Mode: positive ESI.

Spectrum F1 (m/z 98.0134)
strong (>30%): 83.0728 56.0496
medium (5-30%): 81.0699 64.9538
Likely inorganic or metal-containing ion. A better scan would help confirm this. Observed at 14.2 min.

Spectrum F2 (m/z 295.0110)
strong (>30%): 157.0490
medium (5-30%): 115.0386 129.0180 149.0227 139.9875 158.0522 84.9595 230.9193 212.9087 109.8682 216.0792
By mass alone: 129.0180 C5H5O4+, 115.0386 C5H7O3+. Formula candidates: C9H11O9S+, score 0.26. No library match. Observed at 14.4 min.

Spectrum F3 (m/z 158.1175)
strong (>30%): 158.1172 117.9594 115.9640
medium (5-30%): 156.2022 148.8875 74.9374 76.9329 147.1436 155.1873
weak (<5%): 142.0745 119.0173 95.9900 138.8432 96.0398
Best ion formula, uncertain: C8H16NO2+. Observed at 14.2 min.

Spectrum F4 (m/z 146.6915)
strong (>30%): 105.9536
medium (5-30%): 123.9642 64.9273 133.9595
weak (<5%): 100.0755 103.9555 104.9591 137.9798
Likely inorganic or metal-containing ion. Observed at 13.3 min.

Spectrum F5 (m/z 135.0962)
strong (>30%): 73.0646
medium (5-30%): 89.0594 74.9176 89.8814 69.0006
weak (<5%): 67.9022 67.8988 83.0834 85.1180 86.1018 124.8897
No formula scored well. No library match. Observed at 13.0 min.

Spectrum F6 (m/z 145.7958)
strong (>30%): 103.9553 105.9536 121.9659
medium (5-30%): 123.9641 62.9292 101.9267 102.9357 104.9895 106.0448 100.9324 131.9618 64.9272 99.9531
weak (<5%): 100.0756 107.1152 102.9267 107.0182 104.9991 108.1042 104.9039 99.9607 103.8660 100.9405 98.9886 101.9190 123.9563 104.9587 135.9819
Likely inorganic or metal-containing ion. Observed at 13.3 min.

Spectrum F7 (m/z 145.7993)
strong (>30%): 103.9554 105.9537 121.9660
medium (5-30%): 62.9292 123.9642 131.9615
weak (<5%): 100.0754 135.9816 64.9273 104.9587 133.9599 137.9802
Likely inorganic or metal-containing ion. Observed at 13.3 min.

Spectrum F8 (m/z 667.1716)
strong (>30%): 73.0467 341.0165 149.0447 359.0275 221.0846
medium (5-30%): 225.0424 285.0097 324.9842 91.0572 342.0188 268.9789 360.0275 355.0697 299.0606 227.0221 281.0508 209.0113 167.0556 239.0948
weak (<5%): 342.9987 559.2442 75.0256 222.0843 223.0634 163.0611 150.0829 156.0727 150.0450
Likely siloxane background ion. Observed at 12.5 min.

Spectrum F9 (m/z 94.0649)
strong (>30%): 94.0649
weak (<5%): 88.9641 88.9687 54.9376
Best ion formula, uncertain: C6H8N+. A better scan would help confirm this. Observed at 12.7 min.

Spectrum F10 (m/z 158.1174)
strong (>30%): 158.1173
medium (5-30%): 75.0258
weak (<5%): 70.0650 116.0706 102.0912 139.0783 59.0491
C8H16NO2+; most likely C8H15NO2 as [M+H]+. No structure assigned. Observed at 11.7 min.

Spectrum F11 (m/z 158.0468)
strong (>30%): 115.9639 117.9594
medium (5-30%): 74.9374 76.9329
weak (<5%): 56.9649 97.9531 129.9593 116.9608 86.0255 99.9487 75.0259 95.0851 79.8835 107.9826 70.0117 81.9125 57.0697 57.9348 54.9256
Reads as nickel adduct ion (NiC6H14N+). Observed at 14.3 min.

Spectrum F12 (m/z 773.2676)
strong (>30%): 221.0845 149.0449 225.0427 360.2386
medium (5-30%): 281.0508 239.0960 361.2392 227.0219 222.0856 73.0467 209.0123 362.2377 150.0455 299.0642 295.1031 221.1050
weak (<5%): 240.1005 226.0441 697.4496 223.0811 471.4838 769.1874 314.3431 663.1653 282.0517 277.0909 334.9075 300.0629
Likely siloxane background ion. Observed at 14.1 min.

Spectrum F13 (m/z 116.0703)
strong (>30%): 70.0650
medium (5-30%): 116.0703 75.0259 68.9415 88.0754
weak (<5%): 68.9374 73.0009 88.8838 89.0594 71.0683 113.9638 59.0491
[M+H]+ of C5H9NO2; best candidate, uncertain: Proline, O=C(O)C1CCCN1. The call may need more than this one scan. Observed at 14.4 min.
Chance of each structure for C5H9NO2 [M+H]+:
  0.53 Proline, O=C(O)C1CCCN1
  0.47 none of these
Peak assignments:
  m/z 116.0703 C5H10NO2+ precursor
  m/z 88.0754 C4H10NO+ (CO lost)
  m/z 70.0650 C4H8N+ (CH2O2 lost)

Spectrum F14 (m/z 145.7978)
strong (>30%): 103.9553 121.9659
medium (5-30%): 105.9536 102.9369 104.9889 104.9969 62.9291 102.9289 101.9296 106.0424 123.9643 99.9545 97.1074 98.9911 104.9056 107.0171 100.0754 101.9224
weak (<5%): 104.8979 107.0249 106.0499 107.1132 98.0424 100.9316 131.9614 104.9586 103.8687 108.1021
Likely inorganic or metal-containing ion. Observed at 12.8 min.

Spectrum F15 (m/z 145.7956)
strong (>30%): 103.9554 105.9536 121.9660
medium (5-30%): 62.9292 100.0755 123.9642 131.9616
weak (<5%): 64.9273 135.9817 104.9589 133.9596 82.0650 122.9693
Likely inorganic or metal-containing ion. Observed at 12.3 min.

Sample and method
Organisms in the study include: Aspergillaceae sp., Meruliaceae sp.
Instrument: Q Exactive Plus
This injection: extract: 50/50 methanol/water; material: unwetted wood shavings
Data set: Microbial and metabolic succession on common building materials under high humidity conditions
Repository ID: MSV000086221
